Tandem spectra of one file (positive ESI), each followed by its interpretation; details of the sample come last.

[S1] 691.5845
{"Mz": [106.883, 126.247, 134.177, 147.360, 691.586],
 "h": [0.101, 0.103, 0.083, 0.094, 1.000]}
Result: Best ion formula, uncertain: C41H80NaO6+. This ion alone may not settle the call. RT 16.3 min. CE 30.

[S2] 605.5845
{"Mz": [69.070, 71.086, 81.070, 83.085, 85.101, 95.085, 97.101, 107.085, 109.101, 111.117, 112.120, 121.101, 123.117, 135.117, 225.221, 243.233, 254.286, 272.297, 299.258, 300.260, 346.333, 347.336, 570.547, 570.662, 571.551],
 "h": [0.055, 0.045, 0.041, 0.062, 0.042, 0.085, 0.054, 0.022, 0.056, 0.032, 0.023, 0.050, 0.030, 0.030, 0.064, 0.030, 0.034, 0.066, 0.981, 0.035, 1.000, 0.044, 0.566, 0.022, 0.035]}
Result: Mass differences fit H2O + NH3 to 570.547. Fragments with one fitting formula: 121.101 C9H13+, 109.101 C8H13+, 97.101 C7H13+, 95.085 C7H11+, 83.085 C6H11+, 69.070 C5H9+. RT 16.3 min. CE 30.

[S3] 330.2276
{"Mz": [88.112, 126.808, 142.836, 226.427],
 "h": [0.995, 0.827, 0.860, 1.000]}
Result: Best ion formula, uncertain: C17H32NO5+. This scan alone may not settle the call. Some main peaks are unassigned, so the spectrum may be mixed. The spectrum may be mixed. RT 16.3 min. CE 30.

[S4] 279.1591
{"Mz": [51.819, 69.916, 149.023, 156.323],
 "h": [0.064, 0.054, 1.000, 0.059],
 "label": ["", "", "C8H5O3+", ""]}
Result: C16H23O4+; most likely C16H22O4 as [M+H]+. No structure assigned. Likely class: Benzene and substituted derivatives. This scan alone may not settle the call. Confidence 0.75. RT 16.3 min. CE 30.
Structure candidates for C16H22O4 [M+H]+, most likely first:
  Dibutyl phthalate, CCCCOC(=O)c1ccccc1C(=O)OCCCC, p=29%
  Diisobutyl phthalate, CC(C)COC(=O)c1ccccc1C(=O)OCC(C)C, p=14%
  Octyl hydrogen phthalate, CCCCCCCCOC(=O)c1ccccc1C(=O)O, p=3%
  other, p=54%

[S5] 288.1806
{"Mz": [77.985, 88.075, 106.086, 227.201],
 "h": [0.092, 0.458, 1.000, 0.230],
 "label": ["", "C4H10NO+", "C4H12NO2+", ""]}
Result: Best ion formula, uncertain: C14H26NO5+. This scan alone may not settle the call. Confidence 0.86. The spectrum may be mixed. RT 16.3 min. CE 30.

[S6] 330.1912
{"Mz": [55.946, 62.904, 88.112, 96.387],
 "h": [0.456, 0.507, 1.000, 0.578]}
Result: Best ion formula, uncertain: C16H28NO6+. This scan alone may not settle the call. Some main peaks are unassigned, so the spectrum may be mixed. The spectrum may be mixed. RT 16.3 min. CE 30.

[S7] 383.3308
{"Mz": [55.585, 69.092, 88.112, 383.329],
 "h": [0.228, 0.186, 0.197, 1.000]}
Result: Best ion formula, uncertain: C27H43O+. This scan alone may not settle the call. The spectrum may be mixed. RT 16.3 min. CE 30.

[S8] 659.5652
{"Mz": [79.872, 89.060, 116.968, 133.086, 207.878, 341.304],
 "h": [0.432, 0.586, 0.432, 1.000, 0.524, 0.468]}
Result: C38H76NO7+; most likely C38H72O7 as [M+NH4]+. No structure assigned. The selected precursor is its M+1 isotope peak. Confidence 0.79. The spectrum may be mixed. RT 16.3 min. CE 30.

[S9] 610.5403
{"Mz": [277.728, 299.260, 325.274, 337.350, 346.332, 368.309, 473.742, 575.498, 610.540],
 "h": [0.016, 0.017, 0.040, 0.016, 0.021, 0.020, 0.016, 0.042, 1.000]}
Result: Best ion formula, uncertain: C37H72NO5+. RT 16.3 min. CE 30.

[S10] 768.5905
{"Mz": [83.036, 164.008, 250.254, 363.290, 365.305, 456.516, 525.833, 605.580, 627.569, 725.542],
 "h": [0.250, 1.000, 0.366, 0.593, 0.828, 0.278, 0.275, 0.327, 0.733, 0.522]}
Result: Best ion formula, uncertain: C44H83NO7P+. RT 16.3 min. CE 30.

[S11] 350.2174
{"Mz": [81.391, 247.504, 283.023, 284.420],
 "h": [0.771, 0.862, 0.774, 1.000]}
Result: Best ion formula, uncertain: C16H32NO7+. This scan alone may not settle the call. Some main peaks are unassigned, so the spectrum may be mixed. RT 16.3 min. CE 30.

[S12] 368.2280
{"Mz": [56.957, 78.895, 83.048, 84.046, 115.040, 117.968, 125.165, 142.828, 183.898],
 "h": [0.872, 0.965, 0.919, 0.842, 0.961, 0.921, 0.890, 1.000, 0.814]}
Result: Best ion formula, uncertain: C16H34NO8+. This ion alone may not settle the call. Some main peaks are unassigned, so the spectrum may be mixed. RT 16.3 min. CE 30.

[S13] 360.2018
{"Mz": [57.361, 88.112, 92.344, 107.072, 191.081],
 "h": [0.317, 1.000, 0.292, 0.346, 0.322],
 "label": ["", "C5H14N+", "", "C7H9N+•", ""]}
Result: Best ion formula, uncertain: C17H30NO7+. This ion alone may not settle the call. Confidence 0.68. The spectrum may be mixed. RT 16.3 min. CE 30.

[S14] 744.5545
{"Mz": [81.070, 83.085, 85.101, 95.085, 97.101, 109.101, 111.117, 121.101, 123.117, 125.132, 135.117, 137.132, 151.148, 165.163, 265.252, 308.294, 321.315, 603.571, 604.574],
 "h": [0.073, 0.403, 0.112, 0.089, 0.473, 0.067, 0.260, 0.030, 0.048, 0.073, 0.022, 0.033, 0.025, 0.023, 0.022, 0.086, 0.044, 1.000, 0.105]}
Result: Candidate ion formulas, none certain: C41H79NO8P+ (95% of fragment height). Top candidate: [M+H]+ of C41H78NO8P. Assuming C41H79NO8P+: assigned ions: 603.571 C40H75O3+, 321.315 C22H41O+, 308.294 C20H38NO+, 125.132 C9H17+, 123.117 C9H15+, 111.117 C8H15+, 109.101 C8H13+, 97.101 C7H13+, 95.085 C7H11+, 85.101 C6H13+, 83.085 C6H11+, 81.070 C6H9+. The spectrum may be mixed. RT 16.3 min. CE 30.

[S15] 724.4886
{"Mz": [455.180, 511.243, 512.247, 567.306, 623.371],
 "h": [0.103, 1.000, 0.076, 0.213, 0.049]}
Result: Candidate ion formulas, none certain: C38H72NNaO8P+ (76% of fragment height). RT 16.3 min. CE 30.

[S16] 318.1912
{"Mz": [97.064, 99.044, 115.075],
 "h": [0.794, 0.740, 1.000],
 "label": ["C6H9O+", "C5H7O2+", "C6H11O2+"]}
Result: Best ion formula, uncertain: C15H28NO6+. Confidence 0.85. RT 16.3 min. CE 30.

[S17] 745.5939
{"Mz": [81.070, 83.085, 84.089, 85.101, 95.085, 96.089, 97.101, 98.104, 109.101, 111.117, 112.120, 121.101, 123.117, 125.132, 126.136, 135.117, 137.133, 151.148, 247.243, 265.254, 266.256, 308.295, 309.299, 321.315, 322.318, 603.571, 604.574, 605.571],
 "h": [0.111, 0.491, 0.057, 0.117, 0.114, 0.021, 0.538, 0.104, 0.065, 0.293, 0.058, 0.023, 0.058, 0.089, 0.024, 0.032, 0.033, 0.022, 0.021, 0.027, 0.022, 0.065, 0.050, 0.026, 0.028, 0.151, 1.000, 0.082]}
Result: The ion is C42H83NO7P+. Likely class: Glycerophospholipids. The selected precursor is its M+1 isotope peak. Confidence 0.96. RT 16.3 min. CE 30.

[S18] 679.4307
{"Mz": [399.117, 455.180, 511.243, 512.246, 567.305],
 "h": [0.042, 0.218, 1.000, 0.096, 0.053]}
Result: Candidate ion formulas, none certain: C40H59N2O7+ (81% of fragment height). RT 16.3 min. CE 30.

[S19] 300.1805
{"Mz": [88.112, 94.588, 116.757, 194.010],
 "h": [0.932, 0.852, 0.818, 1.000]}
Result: Best ion formula, uncertain: C15H26NO5+. This scan alone may not settle the call. Some main peaks are unassigned, so the spectrum may be mixed. RT 16.3 min. CE 30.

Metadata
Species: Caenorhabditis elegans
Mass spectrometer: Thermo Orbitrap ID-X Tribrid
Time: day 1 adult
Method: positive mode lipidomics, C18
Material: whole worms (day 1 adults)
Medium: NGM plates with OP50, 51 mM NaCl
Genotype: osm-8(dr170) mutant
Run details: chromatography: Reversed phase; Thermo Accucore Vanquish C18+ UHPLC (100 x 2.1mm, 1.5um)
Project: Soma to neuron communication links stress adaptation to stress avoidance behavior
